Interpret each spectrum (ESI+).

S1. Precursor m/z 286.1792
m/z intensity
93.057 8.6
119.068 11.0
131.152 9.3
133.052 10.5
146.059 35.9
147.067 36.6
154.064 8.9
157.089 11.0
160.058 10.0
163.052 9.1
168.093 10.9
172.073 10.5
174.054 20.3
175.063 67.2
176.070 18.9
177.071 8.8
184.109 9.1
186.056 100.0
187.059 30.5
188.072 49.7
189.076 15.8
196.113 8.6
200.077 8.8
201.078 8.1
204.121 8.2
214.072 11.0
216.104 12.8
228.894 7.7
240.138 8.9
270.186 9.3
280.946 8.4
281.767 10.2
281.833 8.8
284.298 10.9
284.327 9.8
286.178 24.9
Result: Ion C18H24NO2+, likely [M+H]+ of C18H23NO2; structure open. (p = 0.76). Observed at 9.9 min.
Assigned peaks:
154.064 = C11H8N+
174.054 = C10H8NO2+
176.070 = C10H10NO2+
186.056 = C11H8NO2+
188.072 = C11H10NO2+ loss of C7H14
196.113 = C14H14N+ loss of C4H10O2
216.104 = C13H14NO2+ loss of C5H10
240.138 = C16H18NO+ loss of C2H6O
286.178 = precursor

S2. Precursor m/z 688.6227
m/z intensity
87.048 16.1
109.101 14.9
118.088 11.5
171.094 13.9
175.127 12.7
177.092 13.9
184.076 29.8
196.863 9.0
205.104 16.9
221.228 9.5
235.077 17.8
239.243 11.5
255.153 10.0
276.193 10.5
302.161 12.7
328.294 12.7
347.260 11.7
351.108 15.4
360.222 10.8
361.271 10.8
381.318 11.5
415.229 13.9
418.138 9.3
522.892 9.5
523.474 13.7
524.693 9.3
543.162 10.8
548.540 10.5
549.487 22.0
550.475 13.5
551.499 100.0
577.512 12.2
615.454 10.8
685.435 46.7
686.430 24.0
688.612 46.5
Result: Tentative composition C42H83NNaO4+. This ion alone may not settle the call. Observed at 9.5 min.

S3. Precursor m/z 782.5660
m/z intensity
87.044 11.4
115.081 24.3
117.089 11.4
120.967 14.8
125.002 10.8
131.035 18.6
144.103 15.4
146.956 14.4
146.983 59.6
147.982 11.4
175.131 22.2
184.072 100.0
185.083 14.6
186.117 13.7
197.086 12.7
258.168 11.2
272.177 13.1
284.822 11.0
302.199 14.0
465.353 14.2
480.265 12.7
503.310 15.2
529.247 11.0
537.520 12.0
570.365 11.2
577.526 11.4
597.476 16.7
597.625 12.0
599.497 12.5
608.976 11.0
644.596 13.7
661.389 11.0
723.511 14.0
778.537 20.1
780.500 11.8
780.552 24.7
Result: Probably PC 36:4, C44H80NO8P, as [M+H]+. (p = 0.74). Observed at 10.1 min.
Assigned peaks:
87.044 = C4H7O2+
131.035 = C5H7O4+
144.103 = C7H14NO2+
146.983 = C4H4O4P+
184.072 = C5H15NO4P+
258.168 = C13H24NO4+
302.199 = C15H28NO5+
465.353 = C28H50O3P+
503.310 = C26H48O7P+
644.596 = C42H78NO3+

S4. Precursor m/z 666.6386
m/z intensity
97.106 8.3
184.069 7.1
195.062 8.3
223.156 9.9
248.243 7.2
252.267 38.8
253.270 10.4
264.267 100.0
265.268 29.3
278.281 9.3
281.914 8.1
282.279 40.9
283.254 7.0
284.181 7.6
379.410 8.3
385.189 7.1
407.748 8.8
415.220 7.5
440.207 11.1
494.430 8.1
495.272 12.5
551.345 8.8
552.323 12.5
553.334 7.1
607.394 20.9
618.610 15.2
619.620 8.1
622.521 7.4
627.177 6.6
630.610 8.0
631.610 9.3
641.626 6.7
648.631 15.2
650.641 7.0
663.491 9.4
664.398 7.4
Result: Ion C42H84NO4+, likely [M+H]+ of C42H83NO4; structure open. (p = 0.81). Observed at 9.0 min.
Assigned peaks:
252.267 = C17H34N+
264.267 = C18H34N+
282.279 = C18H36NO+
648.631 = C42H82NO3+ loss of H2O

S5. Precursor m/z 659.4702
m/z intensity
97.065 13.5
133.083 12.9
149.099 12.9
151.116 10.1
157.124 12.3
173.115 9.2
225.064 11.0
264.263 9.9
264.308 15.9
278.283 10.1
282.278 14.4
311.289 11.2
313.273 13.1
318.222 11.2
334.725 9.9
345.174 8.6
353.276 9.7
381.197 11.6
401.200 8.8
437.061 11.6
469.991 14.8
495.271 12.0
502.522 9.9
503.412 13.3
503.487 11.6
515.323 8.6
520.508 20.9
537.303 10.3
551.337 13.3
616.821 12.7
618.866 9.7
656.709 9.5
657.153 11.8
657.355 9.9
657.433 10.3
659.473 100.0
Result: Tentative composition C34H68NaO10+. This ion alone may not settle the call. Much of the strong signal is not assigned to this ion. Observed at 9.5 min.

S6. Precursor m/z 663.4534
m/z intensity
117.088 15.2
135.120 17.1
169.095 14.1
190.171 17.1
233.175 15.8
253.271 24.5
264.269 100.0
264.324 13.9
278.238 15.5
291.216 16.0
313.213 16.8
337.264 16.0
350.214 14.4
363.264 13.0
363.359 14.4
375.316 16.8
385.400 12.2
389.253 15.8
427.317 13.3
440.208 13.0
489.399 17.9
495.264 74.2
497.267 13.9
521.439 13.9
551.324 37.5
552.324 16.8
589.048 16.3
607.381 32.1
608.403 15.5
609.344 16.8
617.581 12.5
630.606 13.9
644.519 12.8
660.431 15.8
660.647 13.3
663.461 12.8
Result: The ion is C42H64O4P+. This scan alone may not settle the call. Much of the strong signal is not assigned to this ion. Observed at 8.8 min.

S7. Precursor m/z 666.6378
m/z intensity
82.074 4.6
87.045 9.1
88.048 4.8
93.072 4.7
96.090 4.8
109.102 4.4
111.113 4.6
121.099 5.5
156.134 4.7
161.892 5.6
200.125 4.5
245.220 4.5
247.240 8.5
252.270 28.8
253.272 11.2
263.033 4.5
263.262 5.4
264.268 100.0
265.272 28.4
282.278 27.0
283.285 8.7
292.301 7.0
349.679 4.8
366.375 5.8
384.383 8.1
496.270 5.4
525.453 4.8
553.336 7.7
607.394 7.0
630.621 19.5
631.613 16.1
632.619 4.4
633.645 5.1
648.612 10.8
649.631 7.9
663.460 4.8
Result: Ion C42H84NO4+, likely [M+H]+ of C42H83NO4; structure open. (p = 0.98). Observed at 9.8 min.
Assigned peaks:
87.045 = C4H7O2+
109.102 = C8H13+
247.240 = C18H31+
252.270 = C17H34N+
264.268 = C18H34N+
282.278 = C18H36NO+
292.301 = C20H38N+
366.375 = C24H48NO+
384.383 = C24H50NO2+
630.621 = C42H80NO2+ loss of 2 H2O

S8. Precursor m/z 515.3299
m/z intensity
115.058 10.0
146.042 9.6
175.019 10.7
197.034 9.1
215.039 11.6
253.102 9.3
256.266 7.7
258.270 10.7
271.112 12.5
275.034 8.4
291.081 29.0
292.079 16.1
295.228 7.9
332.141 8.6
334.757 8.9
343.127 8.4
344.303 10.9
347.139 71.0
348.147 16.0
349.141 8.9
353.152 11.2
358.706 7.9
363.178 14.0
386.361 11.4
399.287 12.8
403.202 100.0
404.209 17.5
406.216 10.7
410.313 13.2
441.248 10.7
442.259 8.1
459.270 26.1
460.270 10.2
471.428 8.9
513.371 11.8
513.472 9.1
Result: Tentative composition C31H48O4P+. (p = 0.57). Observed at 9.5 min.
Assigned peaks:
253.102 = C20H13+
271.112 = C20H15O+
347.139 = C19H24O4P+
403.202 = C23H32O4P+

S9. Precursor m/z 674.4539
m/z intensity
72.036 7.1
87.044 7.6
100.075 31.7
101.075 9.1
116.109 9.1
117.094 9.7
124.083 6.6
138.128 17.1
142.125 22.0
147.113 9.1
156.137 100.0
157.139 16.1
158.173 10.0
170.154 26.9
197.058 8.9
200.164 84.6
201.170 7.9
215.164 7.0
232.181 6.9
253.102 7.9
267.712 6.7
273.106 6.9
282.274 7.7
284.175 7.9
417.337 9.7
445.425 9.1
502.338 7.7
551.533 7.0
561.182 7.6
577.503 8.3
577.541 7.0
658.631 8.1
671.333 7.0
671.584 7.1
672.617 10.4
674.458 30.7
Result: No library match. No confident formula. Fragments with one fitting formula: 138.128 C9H16N+, 87.044 C4H7O2+. Observed at 10.0 min.

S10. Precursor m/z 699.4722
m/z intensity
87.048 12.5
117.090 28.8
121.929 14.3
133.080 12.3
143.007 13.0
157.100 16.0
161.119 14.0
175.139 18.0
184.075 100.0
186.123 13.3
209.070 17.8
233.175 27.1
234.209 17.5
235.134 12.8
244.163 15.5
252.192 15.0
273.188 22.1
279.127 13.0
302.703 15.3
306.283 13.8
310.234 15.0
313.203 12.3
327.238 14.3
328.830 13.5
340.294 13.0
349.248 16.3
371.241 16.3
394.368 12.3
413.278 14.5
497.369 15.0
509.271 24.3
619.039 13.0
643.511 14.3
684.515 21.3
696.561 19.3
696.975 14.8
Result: Tentative composition C37H68N2O8P+. Observed at 9.1 min.
Assigned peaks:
117.090 = C6H13O2+
157.100 = C12H13+
161.119 = C8H17O3+
233.175 = C12H25O4+
327.238 = C14H36N2O4P+
394.368 = C25H48NO2+
413.278 = C18H42N2O6P+
497.369 = C24H54N2O6P+

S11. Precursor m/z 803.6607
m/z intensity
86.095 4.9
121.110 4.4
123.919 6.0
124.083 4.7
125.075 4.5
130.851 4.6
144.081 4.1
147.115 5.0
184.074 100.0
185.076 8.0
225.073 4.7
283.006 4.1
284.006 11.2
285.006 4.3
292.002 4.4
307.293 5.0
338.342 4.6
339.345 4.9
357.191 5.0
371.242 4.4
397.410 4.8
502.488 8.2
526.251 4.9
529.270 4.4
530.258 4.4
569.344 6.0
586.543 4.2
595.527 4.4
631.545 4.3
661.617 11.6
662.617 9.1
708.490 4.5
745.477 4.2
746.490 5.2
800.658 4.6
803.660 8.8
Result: Tentative composition C45H92N2O7P+. Observed at 9.9 min.
Assigned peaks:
86.095 = C5H12N+
144.081 = C10H10N+
338.342 = C22H44NO+
631.545 = C37H76O5P+
662.617 = C39H85NO4P+
803.660 = precursor

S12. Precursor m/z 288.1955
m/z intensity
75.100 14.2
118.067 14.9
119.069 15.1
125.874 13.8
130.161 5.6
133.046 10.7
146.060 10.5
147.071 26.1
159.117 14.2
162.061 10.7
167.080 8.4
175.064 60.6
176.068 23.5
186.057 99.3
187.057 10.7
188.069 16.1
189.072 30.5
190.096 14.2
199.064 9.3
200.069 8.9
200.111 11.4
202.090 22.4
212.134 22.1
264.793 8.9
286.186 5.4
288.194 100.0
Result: Tentative composition C18H26NO2+. Much of the strong signal is not assigned to this ion. Observed at 9.5 min.

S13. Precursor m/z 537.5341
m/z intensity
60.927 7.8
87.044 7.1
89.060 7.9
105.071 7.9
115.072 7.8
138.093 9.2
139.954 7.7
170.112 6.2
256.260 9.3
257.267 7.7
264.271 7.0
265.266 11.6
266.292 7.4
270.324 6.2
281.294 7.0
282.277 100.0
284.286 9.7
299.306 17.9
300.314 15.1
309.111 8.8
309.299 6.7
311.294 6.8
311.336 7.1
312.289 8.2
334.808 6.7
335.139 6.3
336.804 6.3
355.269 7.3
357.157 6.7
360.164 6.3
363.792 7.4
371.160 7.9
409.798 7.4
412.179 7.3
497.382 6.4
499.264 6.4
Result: Tentative composition C34H69N2O2+. (p = 0.57). Observed at 10.1 min.
Assigned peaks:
87.044 = C4H7O2+
105.071 = C8H9+
264.271 = C18H34N+
265.266 = C17H33N2+
281.294 = C18H37N2+
282.277 = C18H36NO+
299.306 = C18H39N2O+
311.294 = C20H39O2+
312.289 = C19H38NO2+
Structure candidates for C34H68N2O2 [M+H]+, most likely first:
N-[2-(hexadecanoylamino)ethyl]hexadecanamide, CCCCCCCCCCCCCCCC(=O)NCCNC(=O)CCCCCCCCCCCCCCC 0.38
none of these 0.62

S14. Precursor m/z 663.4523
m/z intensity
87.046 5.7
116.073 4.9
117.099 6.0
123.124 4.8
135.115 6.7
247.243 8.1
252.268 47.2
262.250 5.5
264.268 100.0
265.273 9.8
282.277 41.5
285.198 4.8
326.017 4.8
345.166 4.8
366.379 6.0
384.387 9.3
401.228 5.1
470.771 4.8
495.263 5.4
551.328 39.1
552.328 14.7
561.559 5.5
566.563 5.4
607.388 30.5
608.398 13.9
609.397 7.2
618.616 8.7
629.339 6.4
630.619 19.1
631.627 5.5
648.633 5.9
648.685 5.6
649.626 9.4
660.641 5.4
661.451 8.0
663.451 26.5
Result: The ion is C42H64O4P+. This scan alone may not settle the call. Much of the strong signal is not assigned to this ion. Observed at 10.0 min.

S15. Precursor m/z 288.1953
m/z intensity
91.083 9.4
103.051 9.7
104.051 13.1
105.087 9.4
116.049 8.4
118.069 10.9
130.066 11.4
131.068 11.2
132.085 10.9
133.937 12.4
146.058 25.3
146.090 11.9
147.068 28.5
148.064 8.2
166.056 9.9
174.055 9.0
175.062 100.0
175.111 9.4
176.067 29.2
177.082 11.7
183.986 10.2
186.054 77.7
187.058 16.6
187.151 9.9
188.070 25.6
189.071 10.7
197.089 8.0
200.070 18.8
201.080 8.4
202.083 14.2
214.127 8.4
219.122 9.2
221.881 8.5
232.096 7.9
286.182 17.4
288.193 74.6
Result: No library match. No confident formula. Fragments with one fitting formula: 130.066 C9H8N+, 104.051 C7H6N+. Observed at 10.0 min.

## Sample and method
Organism listed for the study: Homo sapiens
Acquired on: maXis
Preparation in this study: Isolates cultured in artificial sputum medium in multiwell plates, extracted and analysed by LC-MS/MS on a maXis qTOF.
Run details: medium: artificial sputum medium; material: culture
Project: CF Strains ASM Media
MassIVE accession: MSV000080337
